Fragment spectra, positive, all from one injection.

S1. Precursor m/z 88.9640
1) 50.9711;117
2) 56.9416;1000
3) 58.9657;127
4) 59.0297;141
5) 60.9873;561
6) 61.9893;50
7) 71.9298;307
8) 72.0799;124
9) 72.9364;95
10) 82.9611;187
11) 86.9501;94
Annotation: Likely inorganic or metal-containing ion. Estimated probability 0.80. RT = 576 s

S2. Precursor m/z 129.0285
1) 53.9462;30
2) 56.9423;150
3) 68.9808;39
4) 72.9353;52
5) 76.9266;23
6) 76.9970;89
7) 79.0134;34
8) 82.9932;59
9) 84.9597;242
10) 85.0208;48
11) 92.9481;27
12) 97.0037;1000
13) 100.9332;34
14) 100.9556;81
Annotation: Likely inorganic or metal-containing ion. This scan alone may not settle the call. Estimated probability 0.78. RT = 487 s

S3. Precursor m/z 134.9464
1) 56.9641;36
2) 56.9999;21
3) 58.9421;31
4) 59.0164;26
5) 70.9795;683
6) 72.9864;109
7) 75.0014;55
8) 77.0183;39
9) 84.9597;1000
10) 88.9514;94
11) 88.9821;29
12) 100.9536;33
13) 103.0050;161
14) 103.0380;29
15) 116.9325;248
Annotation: Likely inorganic or metal-containing ion. Estimated probability 0.80. RT = 533 s

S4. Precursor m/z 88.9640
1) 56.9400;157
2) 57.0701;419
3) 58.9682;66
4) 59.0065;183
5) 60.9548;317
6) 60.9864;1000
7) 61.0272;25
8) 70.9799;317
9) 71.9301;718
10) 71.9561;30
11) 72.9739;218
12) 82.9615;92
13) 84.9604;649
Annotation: Likely inorganic or metal-containing ion. Estimated probability 0.80. RT = 321 s

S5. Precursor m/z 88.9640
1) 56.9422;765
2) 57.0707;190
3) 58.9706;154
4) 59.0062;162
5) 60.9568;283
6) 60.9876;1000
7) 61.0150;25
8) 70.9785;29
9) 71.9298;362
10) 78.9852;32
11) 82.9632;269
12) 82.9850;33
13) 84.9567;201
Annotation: Likely inorganic or metal-containing ion. Estimated probability 0.80. RT = 518 s

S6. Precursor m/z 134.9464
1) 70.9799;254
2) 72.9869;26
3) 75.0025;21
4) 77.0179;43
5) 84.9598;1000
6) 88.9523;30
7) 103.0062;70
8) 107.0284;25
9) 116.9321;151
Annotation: Likely inorganic or metal-containing ion. Estimated probability 0.80. RT = 395 s

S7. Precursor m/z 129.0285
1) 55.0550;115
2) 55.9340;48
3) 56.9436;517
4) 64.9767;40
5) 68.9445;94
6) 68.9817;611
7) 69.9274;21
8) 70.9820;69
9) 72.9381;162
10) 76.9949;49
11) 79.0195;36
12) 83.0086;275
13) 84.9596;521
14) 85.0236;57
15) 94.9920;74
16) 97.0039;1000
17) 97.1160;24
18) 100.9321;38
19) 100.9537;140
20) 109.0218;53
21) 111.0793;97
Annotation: Ion formula probably C4H5N2O3+. This scan alone may not settle the call. Some main peaks are unassigned, so the spectrum may be mixed. RT = 325 s

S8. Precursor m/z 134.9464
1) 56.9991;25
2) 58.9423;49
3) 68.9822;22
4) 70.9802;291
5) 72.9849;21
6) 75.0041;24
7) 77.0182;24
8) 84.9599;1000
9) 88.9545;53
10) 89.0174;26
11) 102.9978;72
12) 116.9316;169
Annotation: Likely inorganic or metal-containing ion. Estimated probability 0.80. RT = 299 s

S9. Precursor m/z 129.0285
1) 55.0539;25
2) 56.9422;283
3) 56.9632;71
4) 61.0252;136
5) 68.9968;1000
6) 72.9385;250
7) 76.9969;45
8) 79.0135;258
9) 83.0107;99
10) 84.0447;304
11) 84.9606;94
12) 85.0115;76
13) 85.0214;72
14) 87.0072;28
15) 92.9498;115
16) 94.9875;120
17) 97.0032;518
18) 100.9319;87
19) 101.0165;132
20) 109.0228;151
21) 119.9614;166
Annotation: Likely inorganic or metal-containing ion. This scan alone may not settle the call. Estimated probability 0.77. RT = 149 s

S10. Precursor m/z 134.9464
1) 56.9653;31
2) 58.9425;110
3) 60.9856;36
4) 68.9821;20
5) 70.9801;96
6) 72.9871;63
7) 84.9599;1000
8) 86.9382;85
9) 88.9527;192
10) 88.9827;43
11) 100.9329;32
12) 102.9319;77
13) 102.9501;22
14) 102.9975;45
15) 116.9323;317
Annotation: Likely inorganic or metal-containing ion. Estimated probability 0.80. RT = 60 s

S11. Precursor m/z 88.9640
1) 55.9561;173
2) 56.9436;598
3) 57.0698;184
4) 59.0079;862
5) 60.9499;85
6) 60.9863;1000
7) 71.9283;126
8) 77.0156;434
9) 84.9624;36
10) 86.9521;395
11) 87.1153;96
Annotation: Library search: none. No formula scored well. RT = 454 s

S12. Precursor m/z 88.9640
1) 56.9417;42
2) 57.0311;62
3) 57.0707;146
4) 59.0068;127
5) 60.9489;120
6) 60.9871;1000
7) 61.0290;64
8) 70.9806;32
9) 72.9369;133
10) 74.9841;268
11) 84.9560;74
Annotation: Likely inorganic or metal-containing ion. Estimated probability 0.80. RT = 340 s

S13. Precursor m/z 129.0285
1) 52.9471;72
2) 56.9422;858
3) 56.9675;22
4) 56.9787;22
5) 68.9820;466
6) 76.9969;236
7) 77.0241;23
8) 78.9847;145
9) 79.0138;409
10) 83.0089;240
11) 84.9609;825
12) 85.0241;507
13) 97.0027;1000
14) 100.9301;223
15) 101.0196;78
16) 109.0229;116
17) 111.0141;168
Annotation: Likely inorganic or metal-containing ion. This scan alone may not settle the call. Estimated probability 0.77. RT = 421 s

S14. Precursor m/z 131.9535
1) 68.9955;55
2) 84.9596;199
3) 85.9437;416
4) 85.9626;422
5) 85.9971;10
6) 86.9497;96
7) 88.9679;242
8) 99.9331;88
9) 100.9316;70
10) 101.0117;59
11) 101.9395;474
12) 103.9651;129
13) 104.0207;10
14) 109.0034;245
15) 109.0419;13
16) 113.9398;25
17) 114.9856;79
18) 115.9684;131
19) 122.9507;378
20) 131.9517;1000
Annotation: Likely inorganic or metal-containing ion. This scan alone may not settle the call. Estimated probability 0.78. RT = 135 s

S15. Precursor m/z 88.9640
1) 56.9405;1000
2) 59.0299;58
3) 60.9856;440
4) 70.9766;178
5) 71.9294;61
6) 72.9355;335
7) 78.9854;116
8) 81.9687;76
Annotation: Likely inorganic or metal-containing ion. Estimated probability 0.80. RT = 535 s

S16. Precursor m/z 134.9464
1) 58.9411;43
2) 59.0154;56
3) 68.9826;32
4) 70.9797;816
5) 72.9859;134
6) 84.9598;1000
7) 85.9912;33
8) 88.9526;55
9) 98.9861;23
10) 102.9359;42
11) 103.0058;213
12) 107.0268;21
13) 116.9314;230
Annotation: Likely inorganic or metal-containing ion. Estimated probability 0.80. RT = 519 s

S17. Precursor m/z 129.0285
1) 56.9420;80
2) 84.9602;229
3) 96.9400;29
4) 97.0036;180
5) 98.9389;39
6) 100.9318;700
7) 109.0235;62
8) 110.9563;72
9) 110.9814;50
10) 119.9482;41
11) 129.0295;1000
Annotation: Likely inorganic or metal-containing ion. This scan alone may not settle the call. Estimated probability 0.78. RT = 130 s

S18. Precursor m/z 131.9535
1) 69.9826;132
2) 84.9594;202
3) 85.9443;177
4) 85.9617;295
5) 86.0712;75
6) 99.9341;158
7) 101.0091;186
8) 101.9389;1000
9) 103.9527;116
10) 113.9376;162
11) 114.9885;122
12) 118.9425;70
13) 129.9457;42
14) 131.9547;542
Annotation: Likely inorganic or metal-containing ion. Estimated probability 0.80. RT = 18 s

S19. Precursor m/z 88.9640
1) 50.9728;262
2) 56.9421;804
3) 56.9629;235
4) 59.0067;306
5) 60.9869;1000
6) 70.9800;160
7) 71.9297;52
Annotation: Likely inorganic or metal-containing ion. Estimated probability 0.80. RT = 593 s

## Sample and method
Instrument: 6545 Q-TOF LC/MS
Study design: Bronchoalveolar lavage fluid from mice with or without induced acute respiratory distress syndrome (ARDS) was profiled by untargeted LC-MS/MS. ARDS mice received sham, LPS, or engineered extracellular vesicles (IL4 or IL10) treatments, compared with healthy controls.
Run type: blank
Title: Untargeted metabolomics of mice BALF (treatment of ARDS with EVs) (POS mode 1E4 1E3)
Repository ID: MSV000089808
